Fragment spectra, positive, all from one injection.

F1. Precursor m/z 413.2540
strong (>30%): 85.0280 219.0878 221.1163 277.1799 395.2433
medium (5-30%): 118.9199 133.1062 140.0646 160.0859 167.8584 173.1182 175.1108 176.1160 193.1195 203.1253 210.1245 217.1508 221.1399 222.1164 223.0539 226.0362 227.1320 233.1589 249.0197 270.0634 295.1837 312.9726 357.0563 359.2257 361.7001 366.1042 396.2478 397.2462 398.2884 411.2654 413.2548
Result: Ion formula probably C22H37O7+. Retention time: 6.6 min.

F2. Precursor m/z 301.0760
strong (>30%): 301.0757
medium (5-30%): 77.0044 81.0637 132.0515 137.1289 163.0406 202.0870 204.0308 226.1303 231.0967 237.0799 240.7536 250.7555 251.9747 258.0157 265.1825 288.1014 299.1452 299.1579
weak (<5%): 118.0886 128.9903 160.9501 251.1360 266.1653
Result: Ion formula probably C18H15NaOP+. This ion alone may not settle the call. Retention time: 6.3 min.

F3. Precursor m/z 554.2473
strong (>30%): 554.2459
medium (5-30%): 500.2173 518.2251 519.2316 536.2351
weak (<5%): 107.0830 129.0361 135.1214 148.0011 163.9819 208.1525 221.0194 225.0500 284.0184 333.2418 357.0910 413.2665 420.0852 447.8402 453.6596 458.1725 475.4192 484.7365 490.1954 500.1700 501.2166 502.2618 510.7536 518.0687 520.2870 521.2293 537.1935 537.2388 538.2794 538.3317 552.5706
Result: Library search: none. Formula: undetermined. Mass differences fit 2 H2O to 518.2251, 3 H2O to 500.2173. Retention time: 5.6 min.

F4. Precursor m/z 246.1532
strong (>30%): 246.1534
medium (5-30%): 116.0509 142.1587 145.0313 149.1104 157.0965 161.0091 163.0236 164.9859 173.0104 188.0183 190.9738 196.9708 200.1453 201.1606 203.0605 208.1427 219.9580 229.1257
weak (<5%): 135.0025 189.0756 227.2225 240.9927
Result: Ion formula probably C12H24NO2S+. A better scan would help confirm this. Retention time: 5.9 min.

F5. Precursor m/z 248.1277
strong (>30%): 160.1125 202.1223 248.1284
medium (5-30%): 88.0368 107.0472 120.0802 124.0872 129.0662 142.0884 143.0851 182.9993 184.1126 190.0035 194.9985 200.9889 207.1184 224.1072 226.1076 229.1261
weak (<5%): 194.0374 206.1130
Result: Ion formula probably C14H18NO3+. Confidence 0.63. Retention time: 5.3 min.
Assigned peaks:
  120.0802: C8H10N+
  143.0851: C11H11+
  160.1125: C11H14N+
  184.1126: C13H14N+
  202.1223: C13H16NO+
  248.1284: C14H18NO3+ (precursor)

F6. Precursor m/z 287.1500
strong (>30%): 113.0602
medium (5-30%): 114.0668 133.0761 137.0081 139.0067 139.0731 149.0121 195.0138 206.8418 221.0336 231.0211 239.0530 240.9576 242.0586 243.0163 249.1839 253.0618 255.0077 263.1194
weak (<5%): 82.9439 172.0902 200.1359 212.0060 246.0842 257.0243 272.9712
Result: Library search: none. Formula: undetermined. Low-mass fragments fit 133.0761 C8H9N2+, 113.0602 C6H9O2+. Retention time: 6.4 min.

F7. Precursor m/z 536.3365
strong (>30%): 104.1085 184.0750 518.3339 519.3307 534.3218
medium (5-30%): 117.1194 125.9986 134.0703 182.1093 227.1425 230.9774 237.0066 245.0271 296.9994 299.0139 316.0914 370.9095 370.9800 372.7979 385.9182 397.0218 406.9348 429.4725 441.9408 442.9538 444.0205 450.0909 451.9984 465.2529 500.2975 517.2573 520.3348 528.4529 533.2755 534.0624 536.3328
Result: Ion formula probably C26H51NO8P+. A better scan would help confirm this. Retention time: 6.8 min.

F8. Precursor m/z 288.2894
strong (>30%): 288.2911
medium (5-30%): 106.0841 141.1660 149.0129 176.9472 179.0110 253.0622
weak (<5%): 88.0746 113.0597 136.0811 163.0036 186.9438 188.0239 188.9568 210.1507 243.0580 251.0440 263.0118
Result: Ion formula C17H38NO2+; adduct and structure open. A better scan would help confirm this. Retention time: 6.6 min.

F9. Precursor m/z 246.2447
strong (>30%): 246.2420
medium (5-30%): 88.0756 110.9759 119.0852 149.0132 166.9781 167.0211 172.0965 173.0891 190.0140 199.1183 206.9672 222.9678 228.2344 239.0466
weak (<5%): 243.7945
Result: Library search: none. Formula: undetermined. Mass differences fit H2O to 228.2344. Low-mass fragments fit 88.0756 C4H10NO+. Retention time: 5.7 min.

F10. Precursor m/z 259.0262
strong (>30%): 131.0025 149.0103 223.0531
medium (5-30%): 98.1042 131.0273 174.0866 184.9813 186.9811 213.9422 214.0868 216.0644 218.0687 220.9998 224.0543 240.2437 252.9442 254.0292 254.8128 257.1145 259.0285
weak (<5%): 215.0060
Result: Likely iron adduct ion: FeC9H15O5+. A better scan would help confirm this. Confidence 0.78. Retention time: 6.4 min.

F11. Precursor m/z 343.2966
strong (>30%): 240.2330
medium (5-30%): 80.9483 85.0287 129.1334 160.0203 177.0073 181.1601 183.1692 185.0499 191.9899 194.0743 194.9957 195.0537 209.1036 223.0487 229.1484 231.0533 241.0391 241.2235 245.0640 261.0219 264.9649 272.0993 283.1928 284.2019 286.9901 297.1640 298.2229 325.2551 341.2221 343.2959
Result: Ion formula probably C19H39N2O3+. Retention time: 6.6 min.

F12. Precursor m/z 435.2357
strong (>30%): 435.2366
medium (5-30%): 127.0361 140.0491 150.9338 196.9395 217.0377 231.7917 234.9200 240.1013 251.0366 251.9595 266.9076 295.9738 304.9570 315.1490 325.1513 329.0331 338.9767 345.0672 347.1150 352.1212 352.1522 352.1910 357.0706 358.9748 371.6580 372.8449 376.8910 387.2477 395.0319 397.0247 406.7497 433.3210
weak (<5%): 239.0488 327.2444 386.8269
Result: Ion formula probably C22H36NaO7+. This ion alone may not settle the call. Retention time: 6.6 min.

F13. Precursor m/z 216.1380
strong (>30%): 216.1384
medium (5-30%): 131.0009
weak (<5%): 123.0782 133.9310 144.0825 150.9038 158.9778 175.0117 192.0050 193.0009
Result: Ion formula probably C14H18NO+. A better scan would help confirm this. Retention time: 6.7 min.

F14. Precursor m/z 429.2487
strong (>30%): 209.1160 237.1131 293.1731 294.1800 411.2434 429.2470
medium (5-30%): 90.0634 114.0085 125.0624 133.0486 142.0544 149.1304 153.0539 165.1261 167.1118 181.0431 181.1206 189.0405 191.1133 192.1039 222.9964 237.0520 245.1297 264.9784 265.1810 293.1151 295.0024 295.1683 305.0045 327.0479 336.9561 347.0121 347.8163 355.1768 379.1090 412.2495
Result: Ion formula C22H37O8+; adduct and structure open. A better scan would help confirm this. Retention time: 6.3 min.

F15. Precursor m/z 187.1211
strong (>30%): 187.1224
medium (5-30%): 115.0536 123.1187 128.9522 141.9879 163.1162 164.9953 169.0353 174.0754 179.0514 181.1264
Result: Ion formula probably C10H16N2Na+. This ion alone may not settle the call. Retention time: 5.9 min.

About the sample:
Sample origin: Mus musculus
MS platform: Bruker impact HD (Q-TOF)
Time: embryonic day 17.5
Material: fetal liver
Dataset: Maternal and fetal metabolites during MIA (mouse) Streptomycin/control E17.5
